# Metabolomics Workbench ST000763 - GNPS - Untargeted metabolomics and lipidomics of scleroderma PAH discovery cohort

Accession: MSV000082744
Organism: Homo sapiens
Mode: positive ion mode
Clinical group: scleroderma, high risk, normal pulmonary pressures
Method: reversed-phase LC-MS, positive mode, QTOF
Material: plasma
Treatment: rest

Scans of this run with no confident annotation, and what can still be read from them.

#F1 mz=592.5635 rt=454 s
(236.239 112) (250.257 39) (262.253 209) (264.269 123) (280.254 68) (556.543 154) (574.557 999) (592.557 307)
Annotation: A weak lead: Cer 38:2;O2, C38H73NO3, [M+H]+. Confidence 0.58.
Peak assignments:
- 236.239: C16H30N+
- 262.253: C18H32N+
- 264.269: C18H34N+
- 556.543: C38H70NO+ (2 H2O lost)
- 574.557: C38H72NO2+ (H2O lost)

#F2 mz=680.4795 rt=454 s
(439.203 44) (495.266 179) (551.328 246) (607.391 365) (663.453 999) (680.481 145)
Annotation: [M+NH4]+ of C42H63O4P, probably Tris(2,4-di-tert-butylphenyl)phosphate, CC(C)(C)c1ccc(OP(=O)(Oc2ccc(C(C)(C)C)cc2C(C)(C)C)Oc2ccc(C(C)(C)C)cc2C(C)(C)C)c(C(C)(C)C)c1. Likely class: Organic phosphoric acids and derivatives. Confidence 0.73.
Peak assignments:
- 439.203: C26H32O4P+
- 495.266: C30H40O4P+ (C12H27N lost)
- 551.328: C34H48O4P+ (C8H19N lost)
- 607.391: C38H56O4P+ (C4H11N lost)
- 663.453: C42H64O4P+ (NH3 lost)
- 680.481: C42H67NO4P+ (precursor)
Candidates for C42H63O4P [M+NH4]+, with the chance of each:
- 0.73 Tris(2,4-di-tert-butylphenyl)phosphate, CC(C)(C)c1ccc(OP(=O)(Oc2ccc(C(C)(C)C)cc2C(C)(C)C)Oc2ccc(C(C)(C)C)cc2C(C)(C)C)c(C(C)(C)C)c1
- 0.04 tris(3,5-ditert-butylphenyl) phosphate, CC(C)(C)c1cc(OP(=O)(Oc2cc(C(C)(C)C)cc(C(C)(C)C)c2)Oc2cc(C(C)(C)C)cc(C(C)(C)C)c2)cc(C(C)(C)C)c1
- 0.23 something else

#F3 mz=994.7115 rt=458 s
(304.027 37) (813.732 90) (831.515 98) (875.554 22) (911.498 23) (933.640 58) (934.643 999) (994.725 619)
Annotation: The ion is C54H101NNaO13+. Another ion of the same compound would help confirm this.

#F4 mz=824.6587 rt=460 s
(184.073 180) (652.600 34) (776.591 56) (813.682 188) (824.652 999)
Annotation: Ion formula probably C48H91NO7P+.

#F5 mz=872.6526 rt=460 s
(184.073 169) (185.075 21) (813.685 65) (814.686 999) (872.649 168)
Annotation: Ion formula probably C50H92NNaO7P+. Much of the strong signal is not assigned to this ion.

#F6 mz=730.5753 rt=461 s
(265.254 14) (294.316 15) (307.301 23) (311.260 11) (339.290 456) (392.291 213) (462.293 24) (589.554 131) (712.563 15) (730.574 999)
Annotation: A weak lead: PE O-36:2, C41H80NO7P, [M+H]+. Confidence 0.55.
Peak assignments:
- 307.301: C21H39O+
- 339.290: C21H39O3+
- 392.291: C20H43NO4P+
- 589.554: C39H73O3+ (C2H8NO4P lost)
- 730.574: C41H81NO7P+ (precursor)

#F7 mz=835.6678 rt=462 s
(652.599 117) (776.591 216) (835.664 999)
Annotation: Lipid SM 42:2;O2 (C47H93N2O6P, [M+Na]+); chains and positions are not fixed. Confidence 0.95.
Peak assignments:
- 776.591: C44H84NNaO6P+ (C3H9N lost)
- 835.664: C47H93N2NaO6P+ (precursor)

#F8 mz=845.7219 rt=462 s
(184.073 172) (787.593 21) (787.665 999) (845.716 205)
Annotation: Ion formula probably C48H97N2O9+. Another ion of the same compound would help confirm this. Confidence 0.65.
Peak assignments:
- 184.073: C9H12O4+•
- 787.665: C46H91O9+ (C2H6N2 lost)
- 845.716: C48H97N2O9+ (precursor)
